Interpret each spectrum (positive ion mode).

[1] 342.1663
ion 56.0708: 12, ion 70.0566: 13, ion 70.0653: 67 "C4H8N+", ion 73.0286: 22, ion 84.0809: 17, ion 86.0968: 19, ion 95.0604: 67 "C5H7N2+", ion 96.9436: 14, ion 110.0711: 838 "C5H8N3+", ion 143.1068: 67 "C8H15O2+", ion 156.0766: 999 "C6H10N3O2+", ion 245.1485: 62 "C11H21N2O4+", ion 270.8770: 15, ion 284.1388: 23, ion 296.1966: 36, ion 342.1641: 50 "C15H24N3O6+ precursor"
Best ion formula, uncertain: C15H24N3O6+. A better scan would help confirm this. Estimated probability 0.69. It comes off at 1.1 min.

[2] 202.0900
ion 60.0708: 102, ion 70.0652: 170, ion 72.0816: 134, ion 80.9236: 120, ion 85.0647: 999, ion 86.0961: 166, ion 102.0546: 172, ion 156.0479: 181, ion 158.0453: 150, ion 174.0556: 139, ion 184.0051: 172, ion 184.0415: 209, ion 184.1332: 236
Precursor loses C2H6O to 156.0479. Low-mass fragments fit 102.0546 C4H8NO2+, 86.0961 C5H12N+, 85.0647 C5H9O+, 70.0652 C4H8N+. Tentative formulas, best first: C9H16NO2S+ (46% of fragment height). It comes off at 1.1 min.

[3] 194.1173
ion 58.0655: 176 "C3H8N+", ion 64.9128: 10, ion 97.0486: 9, ion 105.0006: 10, ion 105.0696: 40 "C8H9+", ion 107.0488: 58 "C7H7O+", ion 107.9927: 10, ion 134.0945: 11, ion 135.0438: 639 "C8H7O2+", ion 136.0469: 20, ion 148.0413: 9, ion 149.0596: 17, ion 194.1172: 999 "C11H16NO2+ precursor"
Tentatively (4-carboxyphenyl)methyl-trimethylazanium, C[N+](C)(C)Cc1ccc(C(=O)O)cc1 or a related isomer (C11H16NO2, [M]+). Estimated probability 0.52. It comes off at 1.1 min.
Structure candidates for C11H16NO2 [M]+, most likely first: (4-carboxyphenyl)methyl-trimethylazanium, C[N+](C)(C)Cc1ccc(C(=O)O)cc1: 0.50; (3-carboxyphenyl)methyl-trimethylazanium, C[N+](C)(C)Cc1cccc(C(=O)O)c1: 0.06; something else: 0.44

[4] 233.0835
ion 55.0544: 42 "C4H7+", ion 67.0545: 300 "C5H7+", ion 67.9745: 41, ion 70.0650: 58, ion 71.0494: 186 "C4H7O+", ion 72.0808: 434, ion 73.0843: 194, ion 74.0602: 79, ion 81.0700: 999 "C6H9+", ion 84.0806: 74, ion 84.9596: 263, ion 85.0651: 58 "C5H9O+", ion 86.0965: 77, ion 90.0547: 76, ion 95.0853: 68 "C7H11+", ion 109.0648: 69 "C7H9O+", ion 123.1165: 479 "C9H15+", ion 127.1428: 47, ion 137.0590: 116 "C8H9O2+", ion 138.0920: 54, ion 141.1270: 61 "C9H17O+", ion 144.0807: 73, ion 158.9277: 65, ion 172.0759: 114, ion 176.9381: 69, ion 204.9329: 104, ion 215.1484: 52
Best ion formula, uncertain: C10H17O4S+. This spectrum alone may not be enough to confirm it. Estimated probability 0.71. It comes off at 1.1 min.

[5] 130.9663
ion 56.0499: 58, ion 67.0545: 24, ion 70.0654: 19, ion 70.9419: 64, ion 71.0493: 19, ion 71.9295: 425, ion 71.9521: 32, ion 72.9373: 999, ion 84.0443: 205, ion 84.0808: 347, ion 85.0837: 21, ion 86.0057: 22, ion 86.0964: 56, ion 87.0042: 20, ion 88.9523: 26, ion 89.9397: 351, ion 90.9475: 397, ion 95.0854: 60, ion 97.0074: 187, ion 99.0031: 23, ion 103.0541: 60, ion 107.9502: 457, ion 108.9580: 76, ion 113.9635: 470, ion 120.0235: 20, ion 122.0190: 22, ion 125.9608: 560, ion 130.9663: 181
Likely inorganic or metal-containing ion. Estimated probability 0.80. It comes off at 1.2 min.

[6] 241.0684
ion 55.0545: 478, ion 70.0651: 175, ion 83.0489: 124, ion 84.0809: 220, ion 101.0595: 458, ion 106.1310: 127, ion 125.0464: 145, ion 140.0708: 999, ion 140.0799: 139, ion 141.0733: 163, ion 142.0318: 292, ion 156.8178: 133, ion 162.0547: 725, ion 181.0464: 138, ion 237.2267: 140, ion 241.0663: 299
Precursor loses C2H4O2 to 181.0464. Low-mass fragments fit 101.0595 C5H9O2+, 83.0489 C5H7O+, 70.0651 C4H8N+, 55.0545 C4H7+. It comes off at 1.2 min.

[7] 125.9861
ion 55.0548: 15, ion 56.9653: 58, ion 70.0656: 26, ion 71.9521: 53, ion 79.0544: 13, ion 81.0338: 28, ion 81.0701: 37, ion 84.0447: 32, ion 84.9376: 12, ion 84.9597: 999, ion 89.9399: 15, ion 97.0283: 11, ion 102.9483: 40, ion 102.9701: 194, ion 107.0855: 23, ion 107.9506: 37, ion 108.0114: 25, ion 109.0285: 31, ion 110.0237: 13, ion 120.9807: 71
Probably not a sample metabolite as such: calcium adduct ion, CaC3H4NO2+. Estimated probability 0.65. It comes off at 1.2 min.

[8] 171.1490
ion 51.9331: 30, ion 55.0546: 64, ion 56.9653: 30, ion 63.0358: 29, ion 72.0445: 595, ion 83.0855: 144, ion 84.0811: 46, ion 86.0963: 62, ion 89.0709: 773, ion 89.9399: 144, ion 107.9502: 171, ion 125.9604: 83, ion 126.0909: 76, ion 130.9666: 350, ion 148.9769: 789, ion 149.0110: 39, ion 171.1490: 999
Best ion formula, uncertain: C9H19N2O+. It comes off at 1.3 min.

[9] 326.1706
ion 70.0656: 210 "C4H8N+", ion 71.0858: 28 "C5H11+", ion 72.9373: 25, ion 83.0602: 33 "C4H7N2+", ion 95.0605: 130 "C5H7N2+", ion 99.0800: 29 "C6H11O+", ion 110.0712: 214 "C5H8N3+", ion 112.0867: 168 "C5H10N3+", ion 152.0946: 124 "C8H12N2O+•", ion 155.8407: 28, ion 156.0765: 224 "C6H10N3O2+", ion 233.0361: 44, ion 312.8938: 29, ion 326.1692: 999 "C15H24N3O5+ precursor"
Ion C15H24N3O5+, likely [M+H]+ of C15H23N3O5; structure open. Class: Carboxylic acids and derivatives. Estimated probability 0.88. It comes off at 1.3 min.
Structure candidates for C15H23N3O5 [M+H]+, most likely first: O=C(O)CCCCCCCC(=O)NC(Cc1cnc[nH]1)C(=O)O (in silico): 0.18; something else: 0.82

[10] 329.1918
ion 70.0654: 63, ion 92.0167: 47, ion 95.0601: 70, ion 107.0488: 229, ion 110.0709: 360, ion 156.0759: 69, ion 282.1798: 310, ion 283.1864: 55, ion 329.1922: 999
Precursor loses CH2O2 to 283.1864. Low-mass fragments fit 156.0759 C6H10N3O2+, 110.0709 C5H8N3+, 107.0488 C7H7O+, 95.0601 C5H7N2+, 70.0654 C4H8N+. Tentative formulas, best first: C13H25N6O4+ (92% of fragment height). It comes off at 1.3 min.

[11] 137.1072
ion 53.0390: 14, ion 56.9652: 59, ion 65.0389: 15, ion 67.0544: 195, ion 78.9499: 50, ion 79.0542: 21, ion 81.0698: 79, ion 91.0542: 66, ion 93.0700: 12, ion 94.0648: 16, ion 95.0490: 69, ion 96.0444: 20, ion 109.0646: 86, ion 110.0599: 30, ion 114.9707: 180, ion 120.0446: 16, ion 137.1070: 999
Best ion formula, uncertain: C8H13N2+. Another ion of the same compound would help confirm this. It comes off at 1.3 min.

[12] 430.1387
ion 57.0340: 25, ion 61.0110: 170 "C2H5S+", ion 69.0338: 21, ion 75.0265: 36, ion 92.9534: 22, ion 93.0292: 19, ion 97.0286: 85 "C5H5O2+", ion 115.0387: 27, ion 136.0617: 999 "C5H6N5+", ion 145.0320: 153 "C6H9O2S+", ion 163.0421: 237 "C6H11O3S+", ion 167.1316: 22, ion 191.2230: 22, ion 205.0755: 21, ion 298.0962: 195 "C11H16N5O3S+", ion 394.7416: 21
Ion C16H24N5O7S+, likely [M+H]+ of C16H23N5O7S; structure open. Class: 5'-deoxyribonucleosides. Estimated probability 0.89. It comes off at 1.3 min.
Structure candidates for C16H23N5O7S [M+H]+, most likely first: CSCC1OC(n2cnc3c(NC4OC(CO)C(O)C4O)ncnc32)C(O)C1O (in silico): 0.20; something else: 0.80

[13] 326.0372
ion 70.0652: 596 "C4H8N+", ion 94.0966: 86, ion 96.0440: 85 "C5H6NO+", ion 106.1259: 89, ion 110.0712: 355 "C5H8N3+", ion 112.0863: 103, ion 134.0472: 101 "C7H6N2O+•", ion 232.0294: 101, ion 233.0367: 535, ion 246.0450: 174 "C10H8N5OS+", ion 247.1182: 803, ion 260.0239: 166 "C10H6N5O2S+", ion 261.0312: 383 "C10H7N5O2S+•", ion 308.0252: 557 "C11H10N5O2S2+", ion 326.0374: 999 "C11H12N5O3S2+ precursor"
Composition C11H12N5O3S2+; not identified further. Estimated probability 0.94. It comes off at 1.4 min.

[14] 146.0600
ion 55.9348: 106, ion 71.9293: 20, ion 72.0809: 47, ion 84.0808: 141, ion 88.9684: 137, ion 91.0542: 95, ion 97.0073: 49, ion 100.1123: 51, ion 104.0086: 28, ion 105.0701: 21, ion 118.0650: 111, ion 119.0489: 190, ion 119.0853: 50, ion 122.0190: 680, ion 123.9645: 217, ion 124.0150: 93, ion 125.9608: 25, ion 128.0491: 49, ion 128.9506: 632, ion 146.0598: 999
Best ion formula, uncertain: C9H8NO+. A better scan would help confirm this. Some main peaks are unassigned, so the spectrum may be mixed. It comes off at 1.4 min.

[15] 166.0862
ion 55.0185: 23, ion 62.9338: 20, ion 66.9016: 24, ion 67.0546: 53 "C5H7+", ion 70.0771: 21, ion 84.9380: 28, ion 84.9597: 572, ion 87.9361: 26, ion 93.0698: 61 "C7H9+", ion 95.0491: 39, ion 102.9706: 48, ion 105.0337: 35, ion 107.0494: 42 "C7H7O+", ion 107.0860: 40, ion 120.0806: 999 "C8H10N+", ion 121.0762: 28, ion 123.0803: 27, ion 137.0599: 42 "C8H9O2+", ion 138.0551: 130 "C7H8NO2+", ion 142.9668: 456, ion 147.0814: 32, ion 166.0862: 102 "C9H12NO2+ precursor"
Tentatively Phenylalanine, NC(Cc1ccccc1)C(=O)O or a related isomer (C9H11NO2, [M+H]+). Class: Carboxylic acids and derivatives. Estimated probability 0.66. It comes off at 1.4 min.
Structure candidates for C9H11NO2 [M+H]+, most likely first: Phenylalanine, NC(Cc1ccccc1)C(=O)O: 0.42; something else: 0.58

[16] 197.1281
ion 51.9460: 34, ion 53.0002: 34, ion 70.0655: 47 "C4H8N+", ion 81.9113: 33, ion 84.0807: 326 "C5H10N+", ion 88.9503: 36, ion 95.0854: 61 "C7H11+", ion 98.0598: 269 "C5H8NO+", ion 103.0741: 42, ion 130.0860: 75 "C6H12NO2+", ion 134.0962: 999 "C9H12N+", ion 137.0591: 77 "C8H9O2+", ion 138.0912: 42 "C8H12NO+", ion 151.0751: 47 "C9H11O2+", ion 174.9849: 54, ion 197.1283: 295 "C10H17N2O2+ precursor"
Tentatively alpha-Amino-1H-pyrrole-1-hexanoic acid, NC(CCCCn1cccc1)C(=O)O (C10H16N2O2, [M+H]+). Class: Carboxylic acids and derivatives. Estimated probability 0.69. It comes off at 1.4 min.
Structure candidates for C10H16N2O2 [M+H]+, most likely first: alpha-Amino-1H-pyrrole-1-hexanoic acid, NC(CCCCn1cccc1)C(=O)O: 0.69; something else: 0.31

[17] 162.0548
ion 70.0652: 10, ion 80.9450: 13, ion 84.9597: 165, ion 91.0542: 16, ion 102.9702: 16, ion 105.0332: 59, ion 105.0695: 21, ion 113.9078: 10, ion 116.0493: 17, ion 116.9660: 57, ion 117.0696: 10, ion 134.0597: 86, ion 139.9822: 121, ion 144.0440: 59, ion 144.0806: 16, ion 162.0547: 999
Ion C9H8NO2+, likely [M+H]+ of C9H7NO2; structure open. It comes off at 1.5 min.

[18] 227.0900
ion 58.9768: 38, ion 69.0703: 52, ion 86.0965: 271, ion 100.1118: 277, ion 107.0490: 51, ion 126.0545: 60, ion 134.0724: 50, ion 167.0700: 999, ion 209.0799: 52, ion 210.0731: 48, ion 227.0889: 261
Precursor loses C2H4O2 to 167.0700. Low-mass fragments fit 107.0490 C7H7O+, 69.0703 C5H9+. It comes off at 1.5 min.

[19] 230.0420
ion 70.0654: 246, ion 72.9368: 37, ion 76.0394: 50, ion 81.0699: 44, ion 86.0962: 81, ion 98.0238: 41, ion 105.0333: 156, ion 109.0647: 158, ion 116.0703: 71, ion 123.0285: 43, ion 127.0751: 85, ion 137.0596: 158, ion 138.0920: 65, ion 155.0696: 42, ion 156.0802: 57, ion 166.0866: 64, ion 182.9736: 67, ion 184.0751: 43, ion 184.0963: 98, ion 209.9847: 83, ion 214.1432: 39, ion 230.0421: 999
Best ion formula, uncertain: C10H9NNaO4+. Another ion of the same compound would help confirm this. It comes off at 1.5 min.

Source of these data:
Sample origin: Mus musculus
Acquired on: Q Exactive
Sample metadata: material: stool; treatment: MV; strain: C57BL/6N; sleep: ad libitum; latitude and longitude as deposited: 42.06 N, 87.67 W; method: C18 reverse phase, positive mode, Q Exactive; extract: methanol-water (1:1); time: pre sleep deprivation
Data set: ONR Primary - Stool
Accession: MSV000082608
